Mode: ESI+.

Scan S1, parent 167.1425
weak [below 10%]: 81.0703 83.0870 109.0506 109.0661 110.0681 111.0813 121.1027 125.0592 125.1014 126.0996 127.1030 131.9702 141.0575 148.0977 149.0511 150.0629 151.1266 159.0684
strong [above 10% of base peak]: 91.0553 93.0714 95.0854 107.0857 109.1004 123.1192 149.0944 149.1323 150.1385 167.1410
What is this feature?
Composition C11H19O+; not identified further. This scan alone may not settle the call. Estimated probability 0.98. RT = 160 s.
Peaks: 167.1410 = C11H19O+ (precursor) | 149.1323 = C11H17+ (loss of H2O) | 109.1004 = C8H13+ (loss of C3H6O) | 107.0857 = C8H11+ (loss of C3H8O) | 95.0854 = C7H11+ (loss of C4H8O) | 81.0703 = C6H9+ (loss of C5H10O)
Structure candidates for C11H18O [M+H]+, most likely first: Nopol, CC1(C)C2CC=C(CCO)C1C2: 12% | not listed: 88%

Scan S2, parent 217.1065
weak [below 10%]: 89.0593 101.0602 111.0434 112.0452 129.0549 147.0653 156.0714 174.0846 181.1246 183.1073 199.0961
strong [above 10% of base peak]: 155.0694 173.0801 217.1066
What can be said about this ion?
Composition C10H17O5+; not identified further. This scan alone may not settle the call. Estimated probability 0.96. RT = 162 s.
Peaks: 217.1066 = C10H17O5+ (precursor) | 199.0961 = C10H15O4+ (loss of H2O) | 173.0801 = C8H13O4+ (loss of C2H4O) | 155.0694 = C8H11O3+ (loss of C2H6O2) | 129.0549 = C6H9O3+ (loss of C4H8O2) | 111.0434 = C6H7O2+ | 101.0602 = C5H9O2+ | 89.0593 = C4H9O2+

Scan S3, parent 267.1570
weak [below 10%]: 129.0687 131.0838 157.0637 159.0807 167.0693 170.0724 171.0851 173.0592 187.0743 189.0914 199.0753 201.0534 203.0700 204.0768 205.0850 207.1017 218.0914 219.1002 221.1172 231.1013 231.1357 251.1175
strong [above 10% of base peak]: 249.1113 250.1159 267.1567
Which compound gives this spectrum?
Best ion formula, uncertain: C15H23O4+. This scan alone may not settle the call. Some main peaks are unassigned, so the spectrum may be mixed. RT = 165 s

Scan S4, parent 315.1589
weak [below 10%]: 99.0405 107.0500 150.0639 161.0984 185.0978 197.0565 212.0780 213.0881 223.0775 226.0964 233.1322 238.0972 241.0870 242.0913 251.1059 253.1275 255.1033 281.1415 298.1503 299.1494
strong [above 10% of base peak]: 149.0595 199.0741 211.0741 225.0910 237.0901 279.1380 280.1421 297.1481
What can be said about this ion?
[M+H]+ of C19H22O4; a weak lead is Oc1ccc2cc1Oc1ccc(cc1)CCC(O)CC(O)CC2 or something close to it. Estimated probability 0.51. RT = 170 s.
Peaks: 297.1481 = C19H21O3+ (loss of H2O) | 279.1380 = C19H19O2+ (loss of 2 H2O) | 237.0901 = C16H13O2+ (loss of C3H10O2) | 225.0910 = C15H13O2+ (loss of C4H10O2) | 211.0741 = C14H11O2+ | 199.0741 = C13H11O2+ | 149.0595 = C9H9O2+
Structure candidates for C19H22O4 [M+H]+, most likely first: Oc1ccc2cc1Oc1ccc(cc1)CCC(O)CC(O)CC2: 17% | Oc1ccc2cc1Oc1ccc(cc1)CCCCC(O)C(O)C2 (in silico): 4% | Oc1ccc2cc1Oc1ccc(cc1)C(O)CCCC(O)CC2: 4% | Oc1ccc2cc1Oc1ccc(cc1)C(O)CC(O)CCCC2: 3% | not listed: 72%

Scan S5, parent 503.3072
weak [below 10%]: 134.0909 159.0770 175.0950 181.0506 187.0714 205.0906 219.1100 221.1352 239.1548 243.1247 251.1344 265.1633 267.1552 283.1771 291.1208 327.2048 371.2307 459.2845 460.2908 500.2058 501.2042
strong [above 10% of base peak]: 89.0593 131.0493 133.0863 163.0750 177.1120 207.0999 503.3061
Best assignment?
[M+H]+ of C22H46O12, probably undecaethylene glycol, OCCOCCOCCOCCOCCOCCOCCOCCOCCOCCOCCO. Likely class: Organooxygen compounds. Estimated probability 0.83. RT = 170 s.
Peaks: 503.3061 = C22H47O12+ (precursor) | 265.1633 = C12H25O6+ (piece *CCOCCOCCOCCOCCOCCO) | 207.0999 = C12H15O3+ | 177.1120 = C8H17O4+ (piece *CCOCCOCCOCCO) | 175.0950 = C8H15O4+ | 163.0750 = C10H11O2+ | 133.0863 = C6H13O3+ (piece *CCOCCOCCO) | 131.0493 = C9H7O+ | 89.0593 = C4H9O2+ (piece *CCOCCO)
Structure candidates for C22H46O12 [M+H]+, most likely first: undecaethylene glycol, OCCOCCOCCOCCOCCOCCOCCOCCOCCOCCOCCO: 83% | not listed: 17%

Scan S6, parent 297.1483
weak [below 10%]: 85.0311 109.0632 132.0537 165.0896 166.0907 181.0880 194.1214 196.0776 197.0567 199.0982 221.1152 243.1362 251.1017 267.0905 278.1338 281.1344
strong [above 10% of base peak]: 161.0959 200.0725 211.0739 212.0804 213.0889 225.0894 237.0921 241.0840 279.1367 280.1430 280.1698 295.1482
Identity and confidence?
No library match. Formula: undetermined. Precursor loses H2O to 279.1367, C4H8 to 241.0840. RT = 173 s

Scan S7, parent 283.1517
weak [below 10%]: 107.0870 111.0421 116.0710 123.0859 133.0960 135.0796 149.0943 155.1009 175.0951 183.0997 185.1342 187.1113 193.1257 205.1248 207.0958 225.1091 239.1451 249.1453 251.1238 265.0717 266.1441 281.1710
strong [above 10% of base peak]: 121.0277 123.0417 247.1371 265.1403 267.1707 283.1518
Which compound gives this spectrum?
Composition C15H23O5+; not identified further. This scan alone may not settle the call. RT = 176 s

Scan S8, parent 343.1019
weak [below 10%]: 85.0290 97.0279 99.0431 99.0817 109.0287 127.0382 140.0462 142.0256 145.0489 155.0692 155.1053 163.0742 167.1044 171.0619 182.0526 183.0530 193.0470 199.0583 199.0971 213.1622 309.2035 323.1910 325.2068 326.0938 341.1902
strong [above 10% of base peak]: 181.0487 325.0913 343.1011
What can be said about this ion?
[M+H-H2O]+ of C15H20O10; a weak lead is COc1cc(C(=O)OCC2OC(O)C(O)C(O)C2O)cc(OC)c1O or something close to it. Likely class: Tannins. Estimated probability 0.56. RT = 178 s.
Peaks: 343.1011 = C15H19O9+ (precursor) | 325.0913 = C15H17O8+ (loss of H2O) | 199.0583 = C9H11O5+ | 181.0487 = C9H9O4+ | 163.0742 = C10H11O2+
Structure candidates for C15H20O10 [M+H-H2O]+, most likely first: COc1cc(C(=O)OCC2OC(O)C(O)C(O)C2O)cc(OC)c1O: 56% | Benzoic acid + 1O, 2MeO, O-Hex, COc1cc(C(=O)OC2OC(CO)C(O)C(O)C2O)cc(OC)c1O: 5% | not listed: 39%

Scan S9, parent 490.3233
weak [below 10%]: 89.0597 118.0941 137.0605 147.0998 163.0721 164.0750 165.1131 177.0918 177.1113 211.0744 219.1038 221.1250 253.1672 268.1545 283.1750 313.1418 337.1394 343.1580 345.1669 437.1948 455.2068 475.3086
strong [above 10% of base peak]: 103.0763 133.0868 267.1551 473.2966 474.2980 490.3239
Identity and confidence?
Tentatively COCCOCCOCCOCCOCCOCCOCCOCCOCCOCCO (C21H44O11, [M+NH4]+). This scan alone may not settle the call. Estimated probability 0.59. RT = 183 s.
Peaks: 490.3239 = C21H48NO11+ (precursor) | 473.2966 = C21H45O11+ (loss of NH3) | 268.1545 = C14H22NO4+ | 177.1113 = C8H17O4+ | 147.0998 = C7H15O3+ | 89.0597 = C4H9O2+
Structure candidates for C21H44O11 [M+NH4]+, most likely first: COCCOCCOCCOCCOCCOCCOCCOCCOCCOCCO: 59% | not listed: 41%

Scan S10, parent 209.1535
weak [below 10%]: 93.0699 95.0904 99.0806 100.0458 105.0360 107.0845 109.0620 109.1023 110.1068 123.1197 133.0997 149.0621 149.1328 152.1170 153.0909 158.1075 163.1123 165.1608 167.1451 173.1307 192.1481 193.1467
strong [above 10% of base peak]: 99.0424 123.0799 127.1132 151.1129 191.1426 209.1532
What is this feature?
Tentatively CC(=O)C=CC12OC1(C)CCCC2(C)C (C13H20O2, [M+H]+). Estimated probability 0.66. RT = 183 s.
Peaks: 209.1532 = C13H21O2+ (precursor) | 191.1426 = C13H19O+ (loss of H2O) | 173.1307 = C13H17+ (loss of 2 H2O) | 163.1123 = C11H15O+ (loss of C2H6O) | 153.0909 = C9H13O2+ (loss of C4H8) | 149.1328 = C11H17+ (loss of C2H4O2) | 133.0997 = C10H13+ (loss of C3H8O2) | 123.0799 = C8H11O+ (loss of C5H10O) | 107.0845 = C8H11+ | 99.0806 = C6H11O+ | 93.0699 = C7H9+
Structure candidates for C13H20O2 [M+H]+, most likely first: CC(=O)C=CC12OC1(C)CCCC2(C)C: 66% | not listed: 34%

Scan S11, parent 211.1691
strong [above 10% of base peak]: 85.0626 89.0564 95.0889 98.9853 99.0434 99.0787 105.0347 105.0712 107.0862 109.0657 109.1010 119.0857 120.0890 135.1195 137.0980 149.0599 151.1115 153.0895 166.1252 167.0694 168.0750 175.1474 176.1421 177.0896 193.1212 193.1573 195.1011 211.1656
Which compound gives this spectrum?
Composition C13H23O2+; not identified further. Possibly formed in the source. RT = 195 s

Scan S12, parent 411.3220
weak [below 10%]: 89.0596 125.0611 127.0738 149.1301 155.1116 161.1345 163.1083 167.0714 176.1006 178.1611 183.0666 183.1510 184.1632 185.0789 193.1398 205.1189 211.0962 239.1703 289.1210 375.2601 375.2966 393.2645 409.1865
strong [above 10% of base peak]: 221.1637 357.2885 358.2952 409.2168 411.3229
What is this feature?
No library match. Formula: undetermined. Precursor loses 3 H2O to 357.2885. Small ions: 89.0596 C4H9O2+. RT = 200 s

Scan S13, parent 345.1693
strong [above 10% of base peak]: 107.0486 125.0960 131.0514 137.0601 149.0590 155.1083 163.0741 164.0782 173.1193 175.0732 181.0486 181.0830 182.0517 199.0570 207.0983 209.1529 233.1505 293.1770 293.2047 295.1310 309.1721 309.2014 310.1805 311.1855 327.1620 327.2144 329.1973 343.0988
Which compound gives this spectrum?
Ion C20H25O5+, likely [M+H]+ of C20H24O5; structure open. Estimated probability 0.83. RT = 205 s.
Peaks: 295.1310 = C19H19O3+ (loss of CH6O2) | 209.1529 = C13H21O2+ | 181.0486 = C9H9O4+ | 163.0741 = C10H11O2+ | 149.0590 = C9H9O2+ | 137.0601 = C8H9O2+ | 125.0960 = C8H13O+ | 107.0486 = C7H7O+
Structure candidates, most likely first: Secoisolariciresinol, COc1cc(CC(CO)C(CO)Cc2ccc(O)c(OC)c2)ccc1O as [M+H-H2O]+: 11% | 3,4-Divanillyltetrahydrofuran, COc1cc(CC2COCC2Cc2ccc(O)c(OC)c2)ccc1O as [M+H]+: 6% | not listed: 83%

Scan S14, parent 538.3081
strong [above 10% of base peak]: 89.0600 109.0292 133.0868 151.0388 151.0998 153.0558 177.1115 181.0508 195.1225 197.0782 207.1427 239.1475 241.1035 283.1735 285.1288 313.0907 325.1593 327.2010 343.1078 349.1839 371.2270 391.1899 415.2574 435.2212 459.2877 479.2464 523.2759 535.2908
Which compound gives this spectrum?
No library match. Formula: undetermined. Small ions: 109.0292 C6H5O2+, 89.0600 C4H9O2+. Often a marker: 89.0600 (polyethylene glycol unit); isomers are possible. RT = 207 s

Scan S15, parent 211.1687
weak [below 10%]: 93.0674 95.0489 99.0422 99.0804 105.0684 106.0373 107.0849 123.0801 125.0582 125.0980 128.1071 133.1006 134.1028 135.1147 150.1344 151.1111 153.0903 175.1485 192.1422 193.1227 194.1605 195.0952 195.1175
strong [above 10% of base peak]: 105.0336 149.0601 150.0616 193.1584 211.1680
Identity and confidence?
Ion C13H23O2+, likely [M+H]+ of C13H22O2; structure open. Some main peaks are unassigned, so the spectrum may be mixed. RT = 208 s

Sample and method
Species named by the depositors: Homo sapiens
Acquired on: maXis
Preparation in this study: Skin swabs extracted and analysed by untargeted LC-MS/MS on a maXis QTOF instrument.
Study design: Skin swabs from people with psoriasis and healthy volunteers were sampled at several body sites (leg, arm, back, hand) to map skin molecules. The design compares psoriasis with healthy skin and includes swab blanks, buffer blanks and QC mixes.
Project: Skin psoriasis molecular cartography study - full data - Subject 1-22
Tags: Skin, Psoriasis
